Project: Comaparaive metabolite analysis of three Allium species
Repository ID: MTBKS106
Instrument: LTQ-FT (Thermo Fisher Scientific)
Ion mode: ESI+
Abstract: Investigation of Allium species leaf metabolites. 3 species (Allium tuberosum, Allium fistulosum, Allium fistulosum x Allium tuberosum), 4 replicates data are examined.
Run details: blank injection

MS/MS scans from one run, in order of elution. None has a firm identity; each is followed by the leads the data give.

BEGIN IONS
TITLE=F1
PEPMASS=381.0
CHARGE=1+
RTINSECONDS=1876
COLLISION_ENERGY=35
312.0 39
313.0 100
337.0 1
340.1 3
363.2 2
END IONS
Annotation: Likely inorganic or metal-containing ion. (p = 0.65)

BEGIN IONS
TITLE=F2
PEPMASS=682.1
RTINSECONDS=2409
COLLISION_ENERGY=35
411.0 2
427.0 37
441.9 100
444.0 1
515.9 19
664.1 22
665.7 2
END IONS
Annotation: Likely inorganic or metal-containing ion. A better scan would help confirm this. (p = 0.78)

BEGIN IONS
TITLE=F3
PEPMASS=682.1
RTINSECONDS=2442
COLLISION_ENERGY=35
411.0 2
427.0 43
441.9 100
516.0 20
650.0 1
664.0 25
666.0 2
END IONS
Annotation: Likely inorganic or metal-containing ion. (p = 0.80)

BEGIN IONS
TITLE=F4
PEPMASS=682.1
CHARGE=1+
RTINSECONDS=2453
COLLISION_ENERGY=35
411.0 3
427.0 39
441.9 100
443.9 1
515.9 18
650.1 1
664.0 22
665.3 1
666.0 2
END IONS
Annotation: Likely inorganic or metal-containing ion. A better scan would help confirm this. (p = 0.78)

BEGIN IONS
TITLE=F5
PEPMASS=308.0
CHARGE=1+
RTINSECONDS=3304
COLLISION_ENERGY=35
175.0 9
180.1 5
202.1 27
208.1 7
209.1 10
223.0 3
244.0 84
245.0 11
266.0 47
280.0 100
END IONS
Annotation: Likely inorganic or metal-containing ion. A better scan would help confirm this. (p = 0.78)

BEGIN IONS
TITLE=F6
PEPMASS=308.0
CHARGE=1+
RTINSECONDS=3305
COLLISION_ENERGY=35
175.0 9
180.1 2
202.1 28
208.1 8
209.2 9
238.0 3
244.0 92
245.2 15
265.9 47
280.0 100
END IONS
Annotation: Likely inorganic or metal-containing ion. A better scan would help confirm this. (p = 0.78)

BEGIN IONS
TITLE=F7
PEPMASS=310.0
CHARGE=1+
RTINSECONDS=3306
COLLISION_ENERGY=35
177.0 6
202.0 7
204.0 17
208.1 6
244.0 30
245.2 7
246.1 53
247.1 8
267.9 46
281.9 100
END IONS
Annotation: Likely inorganic or metal-containing ion. A better scan would help confirm this. (p = 0.78)

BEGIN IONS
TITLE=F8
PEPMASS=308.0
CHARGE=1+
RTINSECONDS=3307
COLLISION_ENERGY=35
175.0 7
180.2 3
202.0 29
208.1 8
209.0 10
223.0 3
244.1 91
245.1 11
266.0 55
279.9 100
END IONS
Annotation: Likely inorganic or metal-containing ion. A better scan would help confirm this. (p = 0.78)

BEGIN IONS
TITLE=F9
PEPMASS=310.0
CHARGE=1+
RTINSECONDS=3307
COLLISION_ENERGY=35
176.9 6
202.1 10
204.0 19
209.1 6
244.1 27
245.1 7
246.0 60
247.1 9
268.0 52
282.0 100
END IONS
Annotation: Likely inorganic or metal-containing ion. A better scan would help confirm this. (p = 0.78)

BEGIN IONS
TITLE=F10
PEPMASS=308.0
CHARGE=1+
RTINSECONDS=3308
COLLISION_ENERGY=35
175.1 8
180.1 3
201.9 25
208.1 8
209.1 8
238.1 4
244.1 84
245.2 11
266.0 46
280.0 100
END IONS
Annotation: Likely inorganic or metal-containing ion. A better scan would help confirm this. (p = 0.78)

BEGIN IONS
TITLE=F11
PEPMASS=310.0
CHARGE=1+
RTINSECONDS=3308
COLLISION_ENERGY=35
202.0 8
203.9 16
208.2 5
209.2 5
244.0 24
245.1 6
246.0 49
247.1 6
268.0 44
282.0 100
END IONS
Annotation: Likely inorganic or metal-containing ion. A better scan would help confirm this. (p = 0.78)

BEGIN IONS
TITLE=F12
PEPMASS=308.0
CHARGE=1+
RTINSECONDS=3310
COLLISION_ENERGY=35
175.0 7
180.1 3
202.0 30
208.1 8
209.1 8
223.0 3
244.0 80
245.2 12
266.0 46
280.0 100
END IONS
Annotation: Likely inorganic or metal-containing ion. A better scan would help confirm this. (p = 0.78)

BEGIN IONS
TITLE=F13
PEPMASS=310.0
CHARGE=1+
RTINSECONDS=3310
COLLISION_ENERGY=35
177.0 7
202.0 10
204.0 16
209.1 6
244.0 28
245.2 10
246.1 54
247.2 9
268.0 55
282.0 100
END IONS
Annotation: Likely inorganic or metal-containing ion. (p = 0.80)

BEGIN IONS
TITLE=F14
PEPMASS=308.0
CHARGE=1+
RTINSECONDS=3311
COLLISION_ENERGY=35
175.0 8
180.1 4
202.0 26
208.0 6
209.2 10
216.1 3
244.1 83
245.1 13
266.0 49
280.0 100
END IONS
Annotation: Likely inorganic or metal-containing ion. A better scan would help confirm this. (p = 0.78)

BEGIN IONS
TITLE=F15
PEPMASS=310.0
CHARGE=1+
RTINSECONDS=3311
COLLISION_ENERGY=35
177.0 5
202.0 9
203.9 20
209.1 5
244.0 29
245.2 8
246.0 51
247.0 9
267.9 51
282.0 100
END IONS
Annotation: Likely inorganic or metal-containing ion. A better scan would help confirm this. (p = 0.78)

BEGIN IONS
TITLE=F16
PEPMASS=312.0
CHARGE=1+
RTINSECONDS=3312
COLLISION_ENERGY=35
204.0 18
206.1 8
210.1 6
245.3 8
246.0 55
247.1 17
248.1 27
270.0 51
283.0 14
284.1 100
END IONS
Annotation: Likely inorganic or metal-containing ion. A better scan would help confirm this. (p = 0.78)

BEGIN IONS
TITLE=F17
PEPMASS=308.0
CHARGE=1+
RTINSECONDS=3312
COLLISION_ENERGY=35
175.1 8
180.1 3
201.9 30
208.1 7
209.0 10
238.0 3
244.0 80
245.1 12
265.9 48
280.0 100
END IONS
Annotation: Likely inorganic or metal-containing ion. A better scan would help confirm this. (p = 0.78)

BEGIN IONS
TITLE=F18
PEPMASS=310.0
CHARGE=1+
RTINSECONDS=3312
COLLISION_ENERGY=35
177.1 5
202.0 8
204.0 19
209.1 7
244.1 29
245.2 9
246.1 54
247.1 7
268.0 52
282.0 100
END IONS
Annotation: Likely inorganic or metal-containing ion. A better scan would help confirm this. (p = 0.78)

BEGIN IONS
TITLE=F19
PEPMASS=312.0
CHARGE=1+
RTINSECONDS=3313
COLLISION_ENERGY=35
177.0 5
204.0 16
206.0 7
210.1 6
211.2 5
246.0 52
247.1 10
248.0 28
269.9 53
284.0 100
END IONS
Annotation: Likely inorganic or metal-containing ion. A better scan would help confirm this. (p = 0.78)

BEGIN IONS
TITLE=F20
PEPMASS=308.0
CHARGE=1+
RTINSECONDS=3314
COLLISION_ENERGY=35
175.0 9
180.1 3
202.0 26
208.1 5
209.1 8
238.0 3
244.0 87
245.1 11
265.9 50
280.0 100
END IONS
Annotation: Likely inorganic or metal-containing ion. A better scan would help confirm this. (p = 0.78)

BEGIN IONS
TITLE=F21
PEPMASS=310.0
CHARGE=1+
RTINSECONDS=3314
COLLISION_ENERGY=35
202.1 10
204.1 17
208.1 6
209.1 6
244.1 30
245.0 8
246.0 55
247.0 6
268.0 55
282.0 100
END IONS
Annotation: Likely inorganic or metal-containing ion. A better scan would help confirm this. (p = 0.78)

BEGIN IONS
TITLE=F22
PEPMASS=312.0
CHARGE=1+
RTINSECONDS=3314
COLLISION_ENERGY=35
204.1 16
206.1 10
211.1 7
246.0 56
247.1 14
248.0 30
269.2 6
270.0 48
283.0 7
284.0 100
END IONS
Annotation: Likely inorganic or metal-containing ion. A better scan would help confirm this. (p = 0.78)

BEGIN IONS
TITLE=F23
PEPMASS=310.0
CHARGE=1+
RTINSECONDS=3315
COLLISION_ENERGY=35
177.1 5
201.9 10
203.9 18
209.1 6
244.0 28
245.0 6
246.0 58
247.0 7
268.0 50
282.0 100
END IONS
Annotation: Likely inorganic or metal-containing ion. A better scan would help confirm this. (p = 0.78)

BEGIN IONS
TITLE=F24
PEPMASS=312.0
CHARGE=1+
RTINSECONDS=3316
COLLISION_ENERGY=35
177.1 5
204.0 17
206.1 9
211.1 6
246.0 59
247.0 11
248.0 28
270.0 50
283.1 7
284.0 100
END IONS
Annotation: Likely inorganic or metal-containing ion. A better scan would help confirm this. (p = 0.78)

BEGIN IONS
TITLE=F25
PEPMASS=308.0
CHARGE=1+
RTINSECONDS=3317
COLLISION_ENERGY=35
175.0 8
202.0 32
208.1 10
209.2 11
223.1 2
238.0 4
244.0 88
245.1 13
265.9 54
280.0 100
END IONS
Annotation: Likely inorganic or metal-containing ion. A better scan would help confirm this. (p = 0.78)

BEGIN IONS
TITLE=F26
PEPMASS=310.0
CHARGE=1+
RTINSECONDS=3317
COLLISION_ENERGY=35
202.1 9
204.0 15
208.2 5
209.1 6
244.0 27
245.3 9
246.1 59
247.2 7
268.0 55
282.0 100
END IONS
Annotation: Likely inorganic or metal-containing ion. A better scan would help confirm this. (p = 0.78)

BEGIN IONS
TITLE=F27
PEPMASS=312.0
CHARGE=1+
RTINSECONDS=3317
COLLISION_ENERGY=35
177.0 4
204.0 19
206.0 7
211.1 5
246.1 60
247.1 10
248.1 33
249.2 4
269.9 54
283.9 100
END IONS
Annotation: Likely inorganic or metal-containing ion. A better scan would help confirm this. (p = 0.78)

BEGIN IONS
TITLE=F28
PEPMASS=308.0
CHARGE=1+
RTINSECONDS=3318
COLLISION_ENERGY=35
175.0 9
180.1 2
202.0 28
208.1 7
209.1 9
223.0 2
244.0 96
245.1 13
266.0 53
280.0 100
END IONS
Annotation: Likely inorganic or metal-containing ion. A better scan would help confirm this. (p = 0.78)

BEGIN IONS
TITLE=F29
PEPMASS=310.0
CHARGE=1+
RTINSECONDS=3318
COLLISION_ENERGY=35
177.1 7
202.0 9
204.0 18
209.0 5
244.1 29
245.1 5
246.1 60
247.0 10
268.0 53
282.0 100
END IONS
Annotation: Likely inorganic or metal-containing ion. A better scan would help confirm this. (p = 0.78)

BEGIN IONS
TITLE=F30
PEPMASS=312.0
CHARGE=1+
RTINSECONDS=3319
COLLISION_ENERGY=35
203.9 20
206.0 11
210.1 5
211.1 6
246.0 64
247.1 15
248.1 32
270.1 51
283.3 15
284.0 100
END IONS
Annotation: Likely inorganic or metal-containing ion. A better scan would help confirm this. (p = 0.78)

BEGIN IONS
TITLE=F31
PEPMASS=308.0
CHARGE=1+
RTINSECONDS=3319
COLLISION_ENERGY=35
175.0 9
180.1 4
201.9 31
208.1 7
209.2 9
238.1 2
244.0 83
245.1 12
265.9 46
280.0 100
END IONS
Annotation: Likely inorganic or metal-containing ion. A better scan would help confirm this. (p = 0.78)

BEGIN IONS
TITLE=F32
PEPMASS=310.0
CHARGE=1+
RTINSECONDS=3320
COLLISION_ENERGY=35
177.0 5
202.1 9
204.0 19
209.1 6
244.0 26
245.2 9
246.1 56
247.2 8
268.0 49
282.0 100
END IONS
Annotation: Likely inorganic or metal-containing ion. A better scan would help confirm this. (p = 0.78)

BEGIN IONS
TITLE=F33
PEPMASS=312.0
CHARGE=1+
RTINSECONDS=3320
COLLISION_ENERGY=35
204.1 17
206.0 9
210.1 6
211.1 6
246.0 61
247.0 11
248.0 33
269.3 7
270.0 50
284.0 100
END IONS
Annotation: Likely inorganic or metal-containing ion. A better scan would help confirm this. (p = 0.78)

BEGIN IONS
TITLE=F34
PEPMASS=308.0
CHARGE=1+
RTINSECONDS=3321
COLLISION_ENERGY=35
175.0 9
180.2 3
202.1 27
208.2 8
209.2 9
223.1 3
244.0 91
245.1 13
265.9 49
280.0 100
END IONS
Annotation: Likely inorganic or metal-containing ion. A better scan would help confirm this. (p = 0.78)
